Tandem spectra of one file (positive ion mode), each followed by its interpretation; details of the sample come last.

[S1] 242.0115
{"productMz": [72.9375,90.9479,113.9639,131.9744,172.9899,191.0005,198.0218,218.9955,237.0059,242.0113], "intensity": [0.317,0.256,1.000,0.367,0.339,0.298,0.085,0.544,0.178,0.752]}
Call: Likely iron adduct ion: FeC8H12NO4+. (p = 0.79). Retention 0.8 min.

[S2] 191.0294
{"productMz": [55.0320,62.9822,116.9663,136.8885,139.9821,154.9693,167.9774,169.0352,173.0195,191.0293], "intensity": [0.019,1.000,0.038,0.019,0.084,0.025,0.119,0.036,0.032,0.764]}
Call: Reads as inorganic or metal-containing ion. (p = 0.65). Retention 0.8 min.

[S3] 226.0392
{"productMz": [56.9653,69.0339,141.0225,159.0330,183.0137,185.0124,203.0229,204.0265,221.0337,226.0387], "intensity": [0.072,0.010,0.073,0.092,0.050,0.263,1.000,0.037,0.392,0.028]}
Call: Reads as metal adduct ion. (p = 0.80). Retention 0.8 min.

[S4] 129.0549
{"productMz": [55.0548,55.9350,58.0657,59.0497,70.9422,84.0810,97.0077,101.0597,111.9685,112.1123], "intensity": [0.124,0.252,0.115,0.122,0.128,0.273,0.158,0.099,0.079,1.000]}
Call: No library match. Formula: undetermined. Precursor loses C2H2O3 to 55.0548. Retention 0.8 min.

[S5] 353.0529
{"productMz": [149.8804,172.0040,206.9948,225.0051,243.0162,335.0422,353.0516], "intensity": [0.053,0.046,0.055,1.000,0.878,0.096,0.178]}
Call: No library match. Tentative formulas, best first: C14H14N2O7P+ (score 0.54, explains 92%). If right, neutral C14H13N2O7P, [M+H]+. Assuming C14H14N2O7P+: peaks explained: 335.0422 C14H12N2O6P+, 243.0162 C8H8N2O5P+, 225.0051 C8H6N2O4P+. Retention 0.8 min.

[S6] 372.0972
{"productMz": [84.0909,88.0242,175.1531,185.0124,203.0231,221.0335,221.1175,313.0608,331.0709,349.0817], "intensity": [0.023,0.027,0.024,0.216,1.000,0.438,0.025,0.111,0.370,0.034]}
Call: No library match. Tentative formulas, best first: C12H24NO8P2+ (score 0.11, explains 80%). Retention 0.8 min.

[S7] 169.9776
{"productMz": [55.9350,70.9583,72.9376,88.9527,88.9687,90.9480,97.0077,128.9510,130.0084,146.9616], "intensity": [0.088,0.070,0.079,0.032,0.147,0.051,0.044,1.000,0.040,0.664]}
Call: Reads as inorganic or metal-containing ion. (p = 0.80). Retention 0.9 min.

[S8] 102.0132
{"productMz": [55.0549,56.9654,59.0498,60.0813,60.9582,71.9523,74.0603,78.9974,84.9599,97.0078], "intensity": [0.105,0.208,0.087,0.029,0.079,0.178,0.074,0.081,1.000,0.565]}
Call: Reads as inorganic or metal-containing ion. (p = 0.80). Retention 0.9 min.

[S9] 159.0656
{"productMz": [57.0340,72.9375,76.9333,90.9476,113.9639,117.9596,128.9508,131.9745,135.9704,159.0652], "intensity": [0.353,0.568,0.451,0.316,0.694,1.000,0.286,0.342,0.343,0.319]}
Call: Best ion formula, uncertain: C7H11O4+. The call may need more than this one scan. Much of the strong signal is not assigned to this ion. Retention 1.1 min.

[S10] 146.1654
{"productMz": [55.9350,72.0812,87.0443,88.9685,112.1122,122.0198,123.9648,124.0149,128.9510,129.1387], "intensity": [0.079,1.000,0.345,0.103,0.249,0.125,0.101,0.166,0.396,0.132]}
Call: Likely spermidine, NCCCCNCCCN (C7H19N3, [M+H]+). Much of the strong signal is not assigned to this ion. Retention 1.2 min.

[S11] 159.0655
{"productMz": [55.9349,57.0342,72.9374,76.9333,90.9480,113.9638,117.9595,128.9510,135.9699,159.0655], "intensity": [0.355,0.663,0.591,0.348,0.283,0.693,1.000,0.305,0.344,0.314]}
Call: Best ion formula, uncertain: C7H11O4+. The call may need more than this one scan. Much of the strong signal is not assigned to this ion. Retention 1.6 min.

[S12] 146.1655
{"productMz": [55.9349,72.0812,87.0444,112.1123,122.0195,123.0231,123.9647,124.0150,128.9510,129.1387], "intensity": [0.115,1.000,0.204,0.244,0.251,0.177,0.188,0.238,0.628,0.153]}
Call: [M+H]+ of C7H19N3; probably spermidine, NCCCCNCCCN or a near isomer. Much of the strong signal is not assigned to this ion. Retention 1.8 min.

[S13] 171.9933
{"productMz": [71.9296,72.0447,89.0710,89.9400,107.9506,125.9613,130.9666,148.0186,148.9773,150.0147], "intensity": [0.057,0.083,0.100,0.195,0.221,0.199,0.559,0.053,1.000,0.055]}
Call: Reads as inorganic or metal-containing ion. (p = 0.80). Retention 1.9 min.

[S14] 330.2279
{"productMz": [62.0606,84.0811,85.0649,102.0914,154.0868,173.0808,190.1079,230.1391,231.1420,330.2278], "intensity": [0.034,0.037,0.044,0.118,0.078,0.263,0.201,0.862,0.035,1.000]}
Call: C17H32NO5+; most likely C17H31NO5 as [M+H]+. No structure assigned. (p = 0.77). Retention 2.0 min.
Assigned peaks: 330.2278: C17H32NO5+ (precursor); 230.1391: C11H20NO4+ (loss of C6H12O); 190.1079: C8H16NO4+ (loss of C9H16O); 173.0808: C8H13O4+ (loss of C9H19NO); 154.0868: C8H12NO2+ (loss of C9H20O3); 102.0914: C5H12NO+; 85.0649: C5H9O+; 84.0811: C5H10N+
Chance of each structure for C17H31NO5 [M+H]+: CCOC(=O)CCC(=O)OCCN1C(C)(C)CC(O)CC1(C)C (in silico) (15%); CCOC(=O)CCC(=O)OC(C)N1C(C)(C)CC(O)CC1(C)C (9%); something else (76%)

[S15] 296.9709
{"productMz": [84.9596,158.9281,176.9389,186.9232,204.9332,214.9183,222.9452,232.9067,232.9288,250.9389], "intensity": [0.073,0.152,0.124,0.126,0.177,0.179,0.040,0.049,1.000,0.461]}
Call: Reads as inorganic or metal-containing ion. (p = 0.80). Retention 2.1 min.

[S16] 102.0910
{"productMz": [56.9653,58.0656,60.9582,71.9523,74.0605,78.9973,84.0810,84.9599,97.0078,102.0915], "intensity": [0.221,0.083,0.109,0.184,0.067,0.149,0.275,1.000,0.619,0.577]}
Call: Composition C5H12NO+; not identified further. Much of the strong signal is not assigned to this ion. Retention 2.1 min.

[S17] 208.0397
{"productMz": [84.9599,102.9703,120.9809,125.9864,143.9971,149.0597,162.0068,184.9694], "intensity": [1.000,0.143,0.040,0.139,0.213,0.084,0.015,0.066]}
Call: Likely calcium adduct ion: CaC7H10N3O2+. (p = 0.80). Retention 2.1 min.

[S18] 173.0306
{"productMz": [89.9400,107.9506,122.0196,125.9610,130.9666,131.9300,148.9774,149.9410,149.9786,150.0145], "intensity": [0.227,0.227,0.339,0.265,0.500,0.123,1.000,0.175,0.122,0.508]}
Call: Reads as inorganic or metal-containing ion. (p = 0.80). Retention 2.1 min.

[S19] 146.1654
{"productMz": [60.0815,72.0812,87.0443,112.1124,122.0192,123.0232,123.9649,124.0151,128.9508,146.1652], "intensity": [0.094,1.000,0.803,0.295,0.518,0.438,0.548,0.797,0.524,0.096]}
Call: Tentatively spermidine, NCCCCNCCCN or a related isomer (C7H19N3, [M+H]+). Much of the strong signal is not assigned to this ion. Retention 2.3 min.

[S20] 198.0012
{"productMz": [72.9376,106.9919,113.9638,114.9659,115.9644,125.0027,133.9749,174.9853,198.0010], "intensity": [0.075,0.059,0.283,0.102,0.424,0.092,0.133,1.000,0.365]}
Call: Reads as inorganic or metal-containing ion. (p = 0.80). Retention 2.3 min.

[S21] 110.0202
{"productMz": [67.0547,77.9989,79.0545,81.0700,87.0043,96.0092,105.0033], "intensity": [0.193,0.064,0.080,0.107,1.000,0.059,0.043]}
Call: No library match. Formula: undetermined. Retention 2.3 min.

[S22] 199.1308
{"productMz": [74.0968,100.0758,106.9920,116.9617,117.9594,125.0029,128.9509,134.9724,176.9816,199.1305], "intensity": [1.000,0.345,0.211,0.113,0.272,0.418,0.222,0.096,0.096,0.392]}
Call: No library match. Formula: undetermined. Retention 2.5 min.

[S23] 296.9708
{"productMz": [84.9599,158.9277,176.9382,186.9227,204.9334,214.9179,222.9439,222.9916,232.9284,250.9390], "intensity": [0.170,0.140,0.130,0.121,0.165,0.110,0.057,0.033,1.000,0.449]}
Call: Reads as inorganic or metal-containing ion. (p = 0.80). Retention 2.6 min.

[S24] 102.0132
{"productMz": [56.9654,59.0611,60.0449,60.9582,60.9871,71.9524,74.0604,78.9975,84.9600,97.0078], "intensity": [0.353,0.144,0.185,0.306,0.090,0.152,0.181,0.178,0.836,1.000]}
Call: Reads as inorganic or metal-containing ion. (p = 0.80). Retention 2.6 min.

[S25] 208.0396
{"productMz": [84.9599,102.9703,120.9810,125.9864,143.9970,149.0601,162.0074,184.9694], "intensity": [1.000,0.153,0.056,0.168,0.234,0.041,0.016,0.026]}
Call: Likely calcium adduct ion: CaC7H10N3O2+. (p = 0.80). Retention 2.6 min.

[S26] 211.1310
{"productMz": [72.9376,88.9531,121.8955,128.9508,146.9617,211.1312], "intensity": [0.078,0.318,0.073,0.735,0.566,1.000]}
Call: Reads as inorganic or metal-containing ion. (p = 0.80). Retention 2.7 min.

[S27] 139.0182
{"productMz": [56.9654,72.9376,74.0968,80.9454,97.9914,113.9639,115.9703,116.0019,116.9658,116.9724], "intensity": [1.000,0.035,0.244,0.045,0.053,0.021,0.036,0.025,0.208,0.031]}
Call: Reads as inorganic or metal-containing ion. (p = 0.80). Retention 2.7 min.

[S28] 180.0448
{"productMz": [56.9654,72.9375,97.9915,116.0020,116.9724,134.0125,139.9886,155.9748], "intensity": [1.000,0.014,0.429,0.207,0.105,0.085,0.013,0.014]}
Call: Likely calcium adduct ion: CaC6H10N3O+. (p = 0.94). Retention 2.7 min.

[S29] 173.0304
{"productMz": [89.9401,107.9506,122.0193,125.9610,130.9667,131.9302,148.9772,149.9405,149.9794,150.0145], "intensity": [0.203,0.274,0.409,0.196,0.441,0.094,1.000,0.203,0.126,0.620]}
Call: Reads as inorganic or metal-containing ion. (p = 0.80). Retention 2.7 min.

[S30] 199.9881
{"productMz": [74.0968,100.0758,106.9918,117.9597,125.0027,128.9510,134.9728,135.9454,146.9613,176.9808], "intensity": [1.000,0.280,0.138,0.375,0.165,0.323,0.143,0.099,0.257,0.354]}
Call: Reads as inorganic or metal-containing ion. (p = 0.80). Retention 2.8 min.

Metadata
Acquired on: Q Exactive
Material: Sigma chemical standard mixture
Run type: standard
Method: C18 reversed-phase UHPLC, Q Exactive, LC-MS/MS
Data set: ONR - Primary - Standards
Accession: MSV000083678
